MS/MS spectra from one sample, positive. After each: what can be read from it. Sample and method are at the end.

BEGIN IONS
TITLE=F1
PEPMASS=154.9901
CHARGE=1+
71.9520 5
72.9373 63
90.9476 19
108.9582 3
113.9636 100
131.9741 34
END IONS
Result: Reads as inorganic or metal-containing ion. Estimated probability 0.80. Observed at 146 s.

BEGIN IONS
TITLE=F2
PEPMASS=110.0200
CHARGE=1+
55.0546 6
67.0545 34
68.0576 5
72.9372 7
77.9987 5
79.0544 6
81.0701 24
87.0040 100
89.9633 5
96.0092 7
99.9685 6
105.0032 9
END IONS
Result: Reads as magnesium adduct ion (MgC2H4N3O+). This scan alone may not settle the call. Estimated probability 0.90. Observed at 148 s.

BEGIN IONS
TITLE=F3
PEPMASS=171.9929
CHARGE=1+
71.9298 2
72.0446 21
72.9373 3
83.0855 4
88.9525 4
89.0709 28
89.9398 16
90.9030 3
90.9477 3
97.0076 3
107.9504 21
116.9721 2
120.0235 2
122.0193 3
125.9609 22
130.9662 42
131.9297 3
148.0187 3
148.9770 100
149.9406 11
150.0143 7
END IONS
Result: Reads as inorganic or metal-containing ion. Estimated probability 0.80. Observed at 164 s.

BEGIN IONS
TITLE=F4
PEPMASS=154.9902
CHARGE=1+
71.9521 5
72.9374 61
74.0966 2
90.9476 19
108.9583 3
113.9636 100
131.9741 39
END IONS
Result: Reads as inorganic or metal-containing ion. Estimated probability 0.80. Observed at 168 s.

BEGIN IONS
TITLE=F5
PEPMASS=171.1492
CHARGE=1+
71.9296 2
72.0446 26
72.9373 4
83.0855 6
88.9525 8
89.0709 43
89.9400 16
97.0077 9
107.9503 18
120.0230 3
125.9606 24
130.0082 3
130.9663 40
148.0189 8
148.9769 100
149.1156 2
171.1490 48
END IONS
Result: Best ion formula, uncertain: C9H19N2O+. Some main peaks are unassigned, so the spectrum may be mixed. Observed at 169 s.

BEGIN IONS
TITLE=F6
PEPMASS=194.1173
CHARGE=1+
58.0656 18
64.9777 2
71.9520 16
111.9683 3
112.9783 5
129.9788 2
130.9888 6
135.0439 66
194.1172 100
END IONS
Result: Likely formula C11H16NO2 ([M]+, ion C11H16NO2+). Estimated probability 0.81. Observed at 178 s.
Annotated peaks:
- 194.1172 precursor
- 135.0439 C8H7O2+ (C3H9N lost)
- 58.0656 C3H8N+
Structure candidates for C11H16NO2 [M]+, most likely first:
- (4-carboxyphenyl)methyl-trimethylazanium, C[N+](C)(C)Cc1ccc(C(=O)O)cc1, p=0.48
- (3-carboxyphenyl)methyl-trimethylazanium, C[N+](C)(C)Cc1cccc(C(=O)O)c1, p=0.03
- other, p=0.49

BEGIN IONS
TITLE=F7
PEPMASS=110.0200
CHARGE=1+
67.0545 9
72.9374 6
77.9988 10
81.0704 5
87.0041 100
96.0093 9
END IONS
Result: Reads as magnesium adduct ion (MgC2H4N3O+). This scan alone may not settle the call. Estimated probability 0.90. Observed at 180 s.

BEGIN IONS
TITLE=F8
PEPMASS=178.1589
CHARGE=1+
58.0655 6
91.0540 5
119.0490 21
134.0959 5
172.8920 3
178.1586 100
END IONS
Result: Best ion formula, uncertain: C12H20N+. Observed at 193 s.

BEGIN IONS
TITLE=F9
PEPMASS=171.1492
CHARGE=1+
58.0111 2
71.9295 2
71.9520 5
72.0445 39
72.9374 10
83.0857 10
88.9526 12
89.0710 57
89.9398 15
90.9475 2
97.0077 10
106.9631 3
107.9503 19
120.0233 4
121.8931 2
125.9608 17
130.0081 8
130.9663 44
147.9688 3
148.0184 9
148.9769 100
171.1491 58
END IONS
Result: Best ion formula, uncertain: C9H19N2O+. Some main peaks are unassigned, so the spectrum may be mixed. Observed at 201 s.

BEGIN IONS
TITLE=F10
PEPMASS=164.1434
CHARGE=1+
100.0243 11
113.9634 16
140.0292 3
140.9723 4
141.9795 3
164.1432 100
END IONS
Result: Ion formula C11H18N+; adduct and structure open. This scan alone may not settle the call. Observed at 213 s.

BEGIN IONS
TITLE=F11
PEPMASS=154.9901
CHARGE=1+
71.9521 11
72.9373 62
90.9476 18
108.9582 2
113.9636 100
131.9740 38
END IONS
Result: Reads as inorganic or metal-containing ion. Estimated probability 0.80. Observed at 216 s.

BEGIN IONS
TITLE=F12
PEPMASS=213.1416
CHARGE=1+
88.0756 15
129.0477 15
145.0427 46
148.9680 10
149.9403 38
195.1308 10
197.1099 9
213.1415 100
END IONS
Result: Reads as inorganic or metal-containing ion. This scan alone may not settle the call. Estimated probability 0.78. Observed at 217 s.

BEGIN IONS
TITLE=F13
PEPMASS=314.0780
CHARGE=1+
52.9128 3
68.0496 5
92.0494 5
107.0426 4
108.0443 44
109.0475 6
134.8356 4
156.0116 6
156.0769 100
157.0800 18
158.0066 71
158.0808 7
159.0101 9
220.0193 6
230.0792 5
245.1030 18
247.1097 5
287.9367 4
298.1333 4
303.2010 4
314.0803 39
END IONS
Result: Not annotated. Observed at 217 s.

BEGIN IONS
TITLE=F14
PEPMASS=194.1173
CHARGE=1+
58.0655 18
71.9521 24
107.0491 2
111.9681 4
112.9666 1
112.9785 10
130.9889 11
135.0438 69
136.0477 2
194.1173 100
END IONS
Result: Likely formula C11H16NO2 ([M]+, ion C11H16NO2+). Estimated probability 0.81. Observed at 219 s.
Annotated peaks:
- 194.1173 precursor
- 135.0438 C8H7O2+ (C3H9N lost)
- 58.0655 C3H8N+
Structure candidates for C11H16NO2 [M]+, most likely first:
- (4-carboxyphenyl)methyl-trimethylazanium, C[N+](C)(C)Cc1ccc(C(=O)O)cc1, p=0.48
- (3-carboxyphenyl)methyl-trimethylazanium, C[N+](C)(C)Cc1cccc(C(=O)O)c1, p=0.03
- other, p=0.49

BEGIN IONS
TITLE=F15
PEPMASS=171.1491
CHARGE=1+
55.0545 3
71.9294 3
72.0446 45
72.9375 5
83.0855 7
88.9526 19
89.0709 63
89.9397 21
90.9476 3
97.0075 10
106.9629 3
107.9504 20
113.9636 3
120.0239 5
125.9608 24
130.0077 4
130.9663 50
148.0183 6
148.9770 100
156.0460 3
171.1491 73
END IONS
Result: Best ion formula, uncertain: C9H19N2O+. Some main peaks are unassigned, so the spectrum may be mixed. Observed at 221 s.

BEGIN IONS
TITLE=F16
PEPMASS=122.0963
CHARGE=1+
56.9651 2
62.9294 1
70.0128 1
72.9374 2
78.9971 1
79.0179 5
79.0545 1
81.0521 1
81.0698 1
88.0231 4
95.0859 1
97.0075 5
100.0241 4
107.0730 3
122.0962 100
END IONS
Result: Likely formula C8H11N ([M+H]+, ion C8H12N+). Observed at 221 s.

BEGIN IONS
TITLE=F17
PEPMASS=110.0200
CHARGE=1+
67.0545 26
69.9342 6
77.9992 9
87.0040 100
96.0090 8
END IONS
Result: Reads as magnesium adduct ion (MgC2H4N3O+). This scan alone may not settle the call. Estimated probability 0.90. Observed at 222 s.

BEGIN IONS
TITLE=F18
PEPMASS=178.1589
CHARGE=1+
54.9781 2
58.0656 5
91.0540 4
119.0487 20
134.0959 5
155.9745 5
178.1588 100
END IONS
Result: Best ion formula, uncertain: C12H20N+. Observed at 226 s.

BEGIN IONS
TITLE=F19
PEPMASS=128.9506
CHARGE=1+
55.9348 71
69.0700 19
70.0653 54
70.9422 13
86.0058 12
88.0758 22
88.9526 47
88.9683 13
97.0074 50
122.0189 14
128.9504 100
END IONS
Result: Reads as inorganic or metal-containing ion. This scan alone may not settle the call. Estimated probability 0.78. Observed at 226 s.

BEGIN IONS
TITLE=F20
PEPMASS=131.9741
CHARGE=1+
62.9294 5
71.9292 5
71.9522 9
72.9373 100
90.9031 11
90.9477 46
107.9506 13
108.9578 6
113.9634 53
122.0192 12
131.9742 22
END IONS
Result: Reads as inorganic or metal-containing ion. Estimated probability 0.80. Observed at 235 s.

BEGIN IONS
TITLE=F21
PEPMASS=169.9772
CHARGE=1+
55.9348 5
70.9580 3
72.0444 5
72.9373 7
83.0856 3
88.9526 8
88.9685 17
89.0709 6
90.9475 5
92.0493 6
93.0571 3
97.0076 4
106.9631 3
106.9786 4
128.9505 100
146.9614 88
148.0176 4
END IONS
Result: Reads as inorganic or metal-containing ion. Estimated probability 0.80. Observed at 236 s.

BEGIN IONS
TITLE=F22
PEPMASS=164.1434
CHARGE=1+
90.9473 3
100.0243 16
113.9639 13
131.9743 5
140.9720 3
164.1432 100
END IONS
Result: Ion formula C11H18N+; adduct and structure open. This scan alone may not settle the call. Observed at 243 s.

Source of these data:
Instrument: Q Exactive
Run type: blank
Method: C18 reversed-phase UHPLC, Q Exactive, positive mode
Project: SEED - Rat Cecum
Accession: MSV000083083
